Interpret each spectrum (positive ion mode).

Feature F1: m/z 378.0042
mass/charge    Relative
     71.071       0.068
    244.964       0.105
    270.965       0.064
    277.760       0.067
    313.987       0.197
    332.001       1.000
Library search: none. Formula candidates: C16H10Cl2N3O4+ (90% of fragment height). Losses from the precursor: CH2O2 + H2O to 313.987. Retention 838 s.

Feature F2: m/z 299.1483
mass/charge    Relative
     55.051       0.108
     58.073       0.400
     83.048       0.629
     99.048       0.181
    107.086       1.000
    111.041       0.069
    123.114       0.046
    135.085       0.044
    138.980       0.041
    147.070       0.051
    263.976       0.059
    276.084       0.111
Likely formula C15H22O6 ([M+H]+, ion C15H23O6+). This scan alone may not settle the call. Retention 799 s.
Chance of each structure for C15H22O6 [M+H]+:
- Cc1ccc(C2OC(CO)C(O)C(C(O)CO)O2)cc1C (0.16)
- Cc1ccc(C2OCC(O)C(C(O)C(O)CO)O2)cc1C (0.03)
- not listed (0.81)
Peak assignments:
- m/z 107.086 C8H11+ loss of C7H12O6
- m/z 83.048 C5H7O+

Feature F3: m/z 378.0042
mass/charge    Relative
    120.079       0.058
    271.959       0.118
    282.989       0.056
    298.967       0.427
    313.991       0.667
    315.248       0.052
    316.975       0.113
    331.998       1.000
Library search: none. Formula candidates: C16H10Cl2N3O4+ (90% of fragment height). Losses from the precursor: CH2O2 to 331.998. Retention 852 s.

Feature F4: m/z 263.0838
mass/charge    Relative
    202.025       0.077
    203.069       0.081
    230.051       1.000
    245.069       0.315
[M+H]+ of C13H14N2O2S; best candidate, uncertain: COc1cc(-c2ccccn2)nc(CO)c1SC. This scan alone may not settle the call. Retention 794 s.
Chance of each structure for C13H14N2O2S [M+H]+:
- COc1cc(-c2ccccn2)nc(CO)c1SC (0.59)
- not listed (0.41)

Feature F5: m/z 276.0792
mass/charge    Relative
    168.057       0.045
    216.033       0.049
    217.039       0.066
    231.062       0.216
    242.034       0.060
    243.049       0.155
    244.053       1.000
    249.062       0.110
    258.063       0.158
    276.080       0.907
Likely Collismycin A, COc1cc(-c2ccccn2)nc(C=NO)c1SC (C13H13N3O2S, [M+H]+). This scan alone may not settle the call. Retention 841 s.
Chance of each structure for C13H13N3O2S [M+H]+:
- Collismycin A, COc1cc(-c2ccccn2)nc(C=NO)c1SC (0.73)
- not listed (0.27)
Peak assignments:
- m/z 276.080 C13H14N3O2S+ precursor
- m/z 244.053 C12H10N3OS+ loss of CH4O

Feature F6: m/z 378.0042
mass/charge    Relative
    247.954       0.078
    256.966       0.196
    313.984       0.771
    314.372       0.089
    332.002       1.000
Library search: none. Formula candidates: C10H8N3O13+ (82% of fragment height); C16H10Cl2N3O4+ (82% of fragment height). Retention 850 s.

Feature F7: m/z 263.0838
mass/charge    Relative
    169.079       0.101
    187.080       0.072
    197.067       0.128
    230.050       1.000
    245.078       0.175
[M+H]+ of C13H14N2O2S; best candidate, uncertain: COc1cc(-c2ccccn2)nc(CO)c1SC. This scan alone may not settle the call. Retention 796 s.
Chance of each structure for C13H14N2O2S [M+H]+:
- COc1cc(-c2ccccn2)nc(CO)c1SC (0.53)
- not listed (0.47)

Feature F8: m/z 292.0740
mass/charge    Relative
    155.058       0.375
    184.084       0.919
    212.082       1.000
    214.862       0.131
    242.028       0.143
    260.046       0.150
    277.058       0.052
[M+H]+ of C13H13N3O3S; best candidate, uncertain: Pyrisulfoxin A, COc1cc(-c2ccccn2)nc(C=NO)c1[S+](C)[O-]. This scan alone may not settle the call. Retention 786 s.
Chance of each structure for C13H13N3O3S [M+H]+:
- Pyrisulfoxin A, COc1cc(-c2ccccn2)nc(C=NO)c1[S+](C)[O-] (0.54)
- COSc1c(OC)cc(-c2ccccn2)nc1C=NO (0.04)
- not listed (0.42)
Peak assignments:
- m/z 260.046 C12H10N3O2S+ loss of CH4O
- m/z 212.082 C12H10N3O+ loss of CH4O2S

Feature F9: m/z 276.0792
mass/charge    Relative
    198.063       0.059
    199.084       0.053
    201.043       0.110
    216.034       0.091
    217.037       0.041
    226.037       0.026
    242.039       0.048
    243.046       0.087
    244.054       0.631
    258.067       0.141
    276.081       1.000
Likely Collismycin A, COc1cc(-c2ccccn2)nc(C=NO)c1SC (C13H13N3O2S, [M+H]+). This scan alone may not settle the call. Retention 791 s.
Chance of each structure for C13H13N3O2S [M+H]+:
- Collismycin A, COc1cc(-c2ccccn2)nc(C=NO)c1SC (0.73)
- not listed (0.27)
Peak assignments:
- m/z 276.081 C13H14N3O2S+ precursor
- m/z 258.067 C13H12N3OS+ loss of H2O
- m/z 244.054 C12H10N3OS+ loss of CH4O
- m/z 242.039 C12H8N3OS+ loss of CH6O
- m/z 199.084 C12H11N2O+ loss of CH3NOS

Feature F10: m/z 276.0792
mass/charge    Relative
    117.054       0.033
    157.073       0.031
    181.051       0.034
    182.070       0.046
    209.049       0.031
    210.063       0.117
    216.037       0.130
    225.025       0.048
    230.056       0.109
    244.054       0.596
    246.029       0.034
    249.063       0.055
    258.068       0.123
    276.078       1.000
Likely Collismycin A, COc1cc(-c2ccccn2)nc(C=NO)c1SC (C13H13N3O2S, [M+H]+). Class: Pyridines and derivatives. Retention 855 s.
Chance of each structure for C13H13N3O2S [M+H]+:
- Collismycin A, COc1cc(-c2ccccn2)nc(C=NO)c1SC (0.80)
- not listed (0.20)
Peak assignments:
- m/z 276.078 C13H14N3O2S+ precursor
- m/z 258.068 C13H12N3OS+ loss of H2O
- m/z 244.054 C12H10N3OS+ loss of CH4O
- m/z 182.070 C11H8N3+ loss of C2H6O2S

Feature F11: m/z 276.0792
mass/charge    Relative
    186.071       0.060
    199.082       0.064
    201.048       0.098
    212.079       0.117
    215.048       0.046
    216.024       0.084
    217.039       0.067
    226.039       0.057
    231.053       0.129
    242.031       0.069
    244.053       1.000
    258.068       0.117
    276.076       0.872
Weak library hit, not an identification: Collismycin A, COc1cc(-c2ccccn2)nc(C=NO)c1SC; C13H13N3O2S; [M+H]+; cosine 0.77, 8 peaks. Formula: undetermined. Losses from the precursor: H2O to 258.068, CH4O to 244.053. Retention 869 s.

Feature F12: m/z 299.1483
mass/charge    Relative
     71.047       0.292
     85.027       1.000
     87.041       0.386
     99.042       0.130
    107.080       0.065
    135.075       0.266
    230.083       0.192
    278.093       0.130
Ion formula C15H23O6+; adduct and structure open. This scan alone may not settle the call. Some main peaks are unassigned, so the spectrum may be mixed. Retention 815 s.

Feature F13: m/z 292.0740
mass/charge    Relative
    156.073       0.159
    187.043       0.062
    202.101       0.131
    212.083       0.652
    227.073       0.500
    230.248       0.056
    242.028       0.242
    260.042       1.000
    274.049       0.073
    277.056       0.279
Tentative composition C13H14N3O3S+. Retention 825 s.

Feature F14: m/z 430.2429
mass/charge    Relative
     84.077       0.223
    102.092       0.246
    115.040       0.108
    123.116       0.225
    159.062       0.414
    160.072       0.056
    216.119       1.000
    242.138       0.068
Ion formula C21H36NO8+; adduct and structure open. This scan alone may not settle the call. Some main peaks are unassigned, so the spectrum may be mixed. Retention 787 s.

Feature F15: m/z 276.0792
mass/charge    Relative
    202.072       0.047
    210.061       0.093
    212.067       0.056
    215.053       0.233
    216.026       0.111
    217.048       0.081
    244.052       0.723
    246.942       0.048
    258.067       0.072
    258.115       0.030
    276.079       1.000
Likely Collismycin A, COc1cc(-c2ccccn2)nc(C=NO)c1SC (C13H13N3O2S, [M+H]+). This scan alone may not settle the call. Retention 867 s.
Chance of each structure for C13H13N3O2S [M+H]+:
- Collismycin A, COc1cc(-c2ccccn2)nc(C=NO)c1SC (0.73)
- not listed (0.27)
Peak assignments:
- m/z 276.079 C13H14N3O2S+ precursor
- m/z 258.067 C13H12N3OS+ loss of H2O
- m/z 244.052 C12H10N3OS+ loss of CH4O

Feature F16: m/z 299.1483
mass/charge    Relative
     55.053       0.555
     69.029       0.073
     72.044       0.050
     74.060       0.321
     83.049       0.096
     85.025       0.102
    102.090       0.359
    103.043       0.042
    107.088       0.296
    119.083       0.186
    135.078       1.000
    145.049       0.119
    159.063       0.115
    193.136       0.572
Ion formula C15H23O6+; adduct and structure open. This scan alone may not settle the call. Some main peaks are unassigned, so the spectrum may be mixed. Retention 787 s.

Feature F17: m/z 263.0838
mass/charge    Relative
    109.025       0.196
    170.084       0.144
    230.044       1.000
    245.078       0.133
Tentative composition C13H15N2O2S+. This scan alone may not settle the call. Some main peaks are unassigned, so the spectrum may be mixed. Retention 811 s.

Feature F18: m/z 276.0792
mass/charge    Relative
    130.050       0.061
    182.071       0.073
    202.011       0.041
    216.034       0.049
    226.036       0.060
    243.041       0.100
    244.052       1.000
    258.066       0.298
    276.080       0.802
[M+H]+ of C13H13N3O2S; best candidate, uncertain: Collismycin A, COc1cc(-c2ccccn2)nc(C=NO)c1SC. Retention 829 s.
Chance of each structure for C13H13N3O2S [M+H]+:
- Collismycin A, COc1cc(-c2ccccn2)nc(C=NO)c1SC (0.68)
- not listed (0.32)
Peak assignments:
- m/z 276.080 C13H14N3O2S+ precursor
- m/z 258.066 C13H12N3OS+ loss of H2O
- m/z 244.052 C12H10N3OS+ loss of CH4O
- m/z 182.071 C11H8N3+ loss of C2H6O2S

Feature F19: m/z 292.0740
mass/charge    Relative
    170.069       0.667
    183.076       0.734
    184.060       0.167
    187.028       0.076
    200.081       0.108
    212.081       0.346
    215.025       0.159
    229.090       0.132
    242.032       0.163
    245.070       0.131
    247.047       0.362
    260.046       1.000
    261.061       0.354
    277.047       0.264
[M+H]+ of C13H13N3O3S; best candidate, uncertain: Pyrisulfoxin A, COc1cc(-c2ccccn2)nc(C=NO)c1[S+](C)[O-]. This scan alone may not settle the call. Retention 811 s.
Chance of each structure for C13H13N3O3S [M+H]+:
- Pyrisulfoxin A, COc1cc(-c2ccccn2)nc(C=NO)c1[S+](C)[O-] (0.59)
- COSc1c(OC)cc(-c2ccccn2)nc1C=NO (0.04)
- not listed (0.37)
Peak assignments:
- m/z 260.046 C12H10N3O2S+ loss of CH4O
- m/z 215.025 C11H7N2OS+ loss of C2H7NO2
- m/z 212.081 C12H10N3O+ loss of CH4O2S
- m/z 200.081 C11H10N3O+ loss of C2H4O2S
- m/z 183.076 C8H11N2O3+ loss of C5H3NS

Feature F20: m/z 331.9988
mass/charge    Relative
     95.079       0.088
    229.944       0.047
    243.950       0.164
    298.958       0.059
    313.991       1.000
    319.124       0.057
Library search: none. Formula candidates: C10H10N3O6S2+ (78% of fragment height). Retention 853 s.

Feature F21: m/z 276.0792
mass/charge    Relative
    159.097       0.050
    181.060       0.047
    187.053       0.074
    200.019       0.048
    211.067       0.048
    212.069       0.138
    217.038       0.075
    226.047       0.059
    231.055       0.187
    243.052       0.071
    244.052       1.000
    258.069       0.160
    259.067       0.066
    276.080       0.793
Likely Collismycin A, COc1cc(-c2ccccn2)nc(C=NO)c1SC (C13H13N3O2S, [M+H]+). Retention 789 s.
Chance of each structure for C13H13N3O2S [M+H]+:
- Collismycin A, COc1cc(-c2ccccn2)nc(C=NO)c1SC (0.83)
- not listed (0.17)
Peak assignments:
- m/z 276.080 C13H14N3O2S+ precursor
- m/z 258.069 C13H12N3OS+ loss of H2O
- m/z 244.052 C12H10N3OS+ loss of CH4O
- m/z 212.069 C13H10NO2+ loss of H4N2S
- m/z 187.053 C7H11N2O2S+ loss of C6H3N

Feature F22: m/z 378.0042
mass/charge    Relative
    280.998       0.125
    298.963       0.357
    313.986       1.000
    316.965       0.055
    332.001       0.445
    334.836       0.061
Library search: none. Formula candidates: C10H8N3O13+ (87% of fragment height); C16H10Cl2N3O4+ (87% of fragment height). Losses from the precursor: CH2O2 + H2O to 313.986. Retention 888 s.

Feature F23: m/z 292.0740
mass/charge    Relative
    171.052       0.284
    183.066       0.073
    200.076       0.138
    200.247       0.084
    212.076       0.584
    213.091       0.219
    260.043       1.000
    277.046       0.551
Tentative composition C13H14N3O3S+. This scan alone may not settle the call. Some main peaks are unassigned, so the spectrum may be mixed. Retention 836 s.

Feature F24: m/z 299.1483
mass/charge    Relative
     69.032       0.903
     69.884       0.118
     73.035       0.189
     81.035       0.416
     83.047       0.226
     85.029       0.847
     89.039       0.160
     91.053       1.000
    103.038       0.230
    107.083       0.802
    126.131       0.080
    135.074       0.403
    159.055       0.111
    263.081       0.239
Likely formula C15H22O6 ([M+H]+, ion C15H23O6+). This scan alone may not settle the call. Retention 785 s.
Peak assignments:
- m/z 103.038 C4H7O3+ loss of C11H16O3
- m/z 91.053 C7H7+
- m/z 89.039 C7H5+
- m/z 85.029 C4H5O2+
- m/z 81.035 C5H5O+
- m/z 69.032 C4H5O+

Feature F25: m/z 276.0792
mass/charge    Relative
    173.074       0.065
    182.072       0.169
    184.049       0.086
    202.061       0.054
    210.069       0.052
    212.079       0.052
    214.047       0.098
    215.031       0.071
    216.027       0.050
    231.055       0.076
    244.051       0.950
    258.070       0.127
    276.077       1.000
Likely Collismycin A, COc1cc(-c2ccccn2)nc(C=NO)c1SC (C13H13N3O2S, [M+H]+). Retention 881 s.

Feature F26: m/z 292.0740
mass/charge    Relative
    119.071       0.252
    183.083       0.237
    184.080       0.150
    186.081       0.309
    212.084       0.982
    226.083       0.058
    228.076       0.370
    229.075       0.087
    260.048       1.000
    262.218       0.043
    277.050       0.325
[M+H]+ of C13H13N3O3S; a weak lead is Pyrisulfoxin A, COc1cc(-c2ccccn2)nc(C=NO)c1[S+](C)[O-] or something close to it. Retention 797 s.

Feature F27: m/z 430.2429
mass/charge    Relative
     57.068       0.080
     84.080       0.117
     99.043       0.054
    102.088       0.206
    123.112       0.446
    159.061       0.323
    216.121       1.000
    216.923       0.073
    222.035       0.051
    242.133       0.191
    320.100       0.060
Tentative composition C21H36NO8+. This scan alone may not settle the call. Retention 813 s.

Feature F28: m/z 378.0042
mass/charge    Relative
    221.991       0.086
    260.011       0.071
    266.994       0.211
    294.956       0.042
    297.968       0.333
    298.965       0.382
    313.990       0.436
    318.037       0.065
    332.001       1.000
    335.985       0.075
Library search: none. Formula candidates: C10H8N3O13+ (92% of fragment height); C11H12N3O8S2+ (97% of fragment height). Losses from the precursor: CH2O2 to 332.001, CH2O2 + H2O to 313.990. Retention 876 s.

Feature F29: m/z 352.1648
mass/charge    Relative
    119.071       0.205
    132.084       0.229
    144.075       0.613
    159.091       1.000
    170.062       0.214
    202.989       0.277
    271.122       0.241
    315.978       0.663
Tentative composition C20H22N3O3+. Retention 850 s.
Peak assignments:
- m/z 271.122 C19H15N2+ loss of CH7NO3
- m/z 159.091 C10H11N2+ loss of C10H11NO3
- m/z 144.075 C5H10N3O2+
- m/z 119.071 C5H11O3+

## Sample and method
Organism: Streptomyces sp.
MS platform: 6530A Q-TOF LC/MS
Latitude and longitude as deposited: 26.59 N, 102.03 W
Project: Mexican Actinobacterial Isolates
